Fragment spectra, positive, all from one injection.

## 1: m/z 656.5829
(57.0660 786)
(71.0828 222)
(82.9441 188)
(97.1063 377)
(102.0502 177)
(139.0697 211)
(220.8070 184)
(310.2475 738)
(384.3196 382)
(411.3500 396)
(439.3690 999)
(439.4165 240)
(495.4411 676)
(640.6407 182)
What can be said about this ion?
Ion formula C39H78NO6+; adduct and structure open. Much of the strong signal is not assigned to this ion. tR 7.9 min.

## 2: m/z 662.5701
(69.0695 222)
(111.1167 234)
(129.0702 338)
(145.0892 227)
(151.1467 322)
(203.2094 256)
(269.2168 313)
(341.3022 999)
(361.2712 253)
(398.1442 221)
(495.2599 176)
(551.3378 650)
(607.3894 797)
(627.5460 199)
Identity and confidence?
Likely formula C41H72O5 ([M+NH4]+, ion C41H76NO5+). Much of the strong signal is not assigned to this ion. tR 7.1 min.

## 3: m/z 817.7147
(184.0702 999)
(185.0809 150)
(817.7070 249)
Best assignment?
Best ion formula, uncertain: C47H98N2O6P+. tR 7.9 min.

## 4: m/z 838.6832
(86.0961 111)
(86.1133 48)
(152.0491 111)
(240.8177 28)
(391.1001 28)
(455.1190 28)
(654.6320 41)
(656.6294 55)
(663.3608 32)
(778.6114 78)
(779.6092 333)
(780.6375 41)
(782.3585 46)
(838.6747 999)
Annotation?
Best ion formula, uncertain: C47H95N2NaO6P+. What was isolated is the M+1 isotope of that ion. tR 7.6 min.

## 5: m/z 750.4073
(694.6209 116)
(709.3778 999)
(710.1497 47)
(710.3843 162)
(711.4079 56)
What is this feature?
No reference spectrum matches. Formula candidates: C39H60NO13+ (score 0.27, explains 51%). tR 8.0 min.

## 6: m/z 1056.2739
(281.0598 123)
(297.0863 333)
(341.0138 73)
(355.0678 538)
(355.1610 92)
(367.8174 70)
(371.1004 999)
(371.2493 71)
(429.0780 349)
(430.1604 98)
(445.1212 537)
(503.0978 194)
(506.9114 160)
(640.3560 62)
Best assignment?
Likely siloxane background ion. This scan alone may not settle the call. tR 7.4 min.

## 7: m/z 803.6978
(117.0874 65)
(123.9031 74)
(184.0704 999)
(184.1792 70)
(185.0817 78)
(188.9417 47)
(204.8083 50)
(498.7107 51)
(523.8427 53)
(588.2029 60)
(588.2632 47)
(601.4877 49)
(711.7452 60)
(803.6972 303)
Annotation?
Best ion formula, uncertain: C46H96N2O6P+. tR 7.6 min.

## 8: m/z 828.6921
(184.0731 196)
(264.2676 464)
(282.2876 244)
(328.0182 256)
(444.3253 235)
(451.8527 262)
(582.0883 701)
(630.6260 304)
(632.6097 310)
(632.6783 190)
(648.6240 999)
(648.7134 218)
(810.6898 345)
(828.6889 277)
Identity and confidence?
Probably HexCer 42:1;O3, C48H93NO9, as [M+H]+. tR 7.6 min.
Peak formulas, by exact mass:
- 184.0731 = C9H12O4+•
- 264.2676 = C18H34N+
- 444.3253 = C31H42NO+
- 632.6097 = C45H78N+ (C3H16O9 lost)
- 648.6240 = C42H82NO3+ (C6H12O6 lost)
- 828.6889 = C48H94NO9+ (precursor)

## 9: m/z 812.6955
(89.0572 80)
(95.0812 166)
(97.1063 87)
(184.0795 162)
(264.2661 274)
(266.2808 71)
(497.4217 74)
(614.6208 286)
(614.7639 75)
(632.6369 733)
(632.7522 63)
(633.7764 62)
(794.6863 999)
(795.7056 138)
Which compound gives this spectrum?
Probably HexCer 42:1;O2, C48H93NO8, as [M+H]+. tR 7.8 min.
Peak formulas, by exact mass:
- 264.2661 = C18H34N+
- 614.6208 = C42H80NO+ (C6H14O7 lost)
- 794.6863 = C48H92NO7+ (H2O lost)

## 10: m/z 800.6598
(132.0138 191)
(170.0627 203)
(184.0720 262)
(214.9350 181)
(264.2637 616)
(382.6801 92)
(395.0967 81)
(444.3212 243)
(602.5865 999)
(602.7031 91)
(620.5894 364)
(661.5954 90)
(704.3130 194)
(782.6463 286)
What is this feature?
Likely formula C46H89NO9 ([M+H]+, ion C46H90NO9+). tR 7.0 min.
Peak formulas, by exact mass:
- 184.0720 = C9H12O4+•
- 602.5865 = C40H76NO2+ (C6H14O7 lost)
- 620.5894 = C44H76O+•
- 661.5954 = C39H81O7+ (C7H9NO2 lost)
- 782.6463 = C46H88NO8+ (H2O lost)

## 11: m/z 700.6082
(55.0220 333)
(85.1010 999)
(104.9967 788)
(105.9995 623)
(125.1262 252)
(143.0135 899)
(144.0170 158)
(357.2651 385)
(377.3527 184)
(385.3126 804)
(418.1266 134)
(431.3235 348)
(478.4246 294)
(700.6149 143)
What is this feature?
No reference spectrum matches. No confident formula. Low-mass fragments fit 85.1010 C6H13+. tR 10.0 min.

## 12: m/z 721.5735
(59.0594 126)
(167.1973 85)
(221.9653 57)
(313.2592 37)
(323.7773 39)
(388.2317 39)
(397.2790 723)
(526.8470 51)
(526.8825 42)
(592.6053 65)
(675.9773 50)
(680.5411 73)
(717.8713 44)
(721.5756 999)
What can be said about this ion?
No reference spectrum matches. Formula candidates: C42H77N2O7+ (score 0.10, explains 41%). Low-mass fragments fit 59.0594 C2H7N2+. tR 9.5 min.

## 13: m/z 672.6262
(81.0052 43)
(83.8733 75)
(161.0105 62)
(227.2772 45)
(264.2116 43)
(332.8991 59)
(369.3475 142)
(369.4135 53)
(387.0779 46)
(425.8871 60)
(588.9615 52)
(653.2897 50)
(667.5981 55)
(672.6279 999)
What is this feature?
Best ion formula, uncertain: C42H83NNaO3+. This ion alone may not settle the call. tR 8.4 min.

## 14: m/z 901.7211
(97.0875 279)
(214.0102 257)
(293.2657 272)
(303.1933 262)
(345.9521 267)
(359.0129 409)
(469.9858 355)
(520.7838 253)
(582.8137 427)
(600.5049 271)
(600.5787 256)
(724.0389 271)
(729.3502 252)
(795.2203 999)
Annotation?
Best ion formula, uncertain: C57H98NaO6+. This ion alone may not settle the call. tR 9.9 min.

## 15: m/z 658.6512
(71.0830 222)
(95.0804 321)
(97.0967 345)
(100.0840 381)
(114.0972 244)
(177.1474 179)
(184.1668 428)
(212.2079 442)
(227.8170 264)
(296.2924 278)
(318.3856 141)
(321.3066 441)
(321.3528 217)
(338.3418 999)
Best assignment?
Best ion formula, uncertain: C44H84NO2+. Much of the strong signal is not assigned to this ion. tR 9.6 min.

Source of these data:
Preparation in this study: Urine frozen at -80 C; analysed by Q-TOF LC-MS/MS in positive mode; pooled group samples injected at two volumes.
Sample metadata: method: Q-TOF LC-MS/MS positive mode; run type: pooled QC
Study: Metabolomics Workbench ST000329 - GNPS - Minimal change disease and focal segmental sclerosis in urine
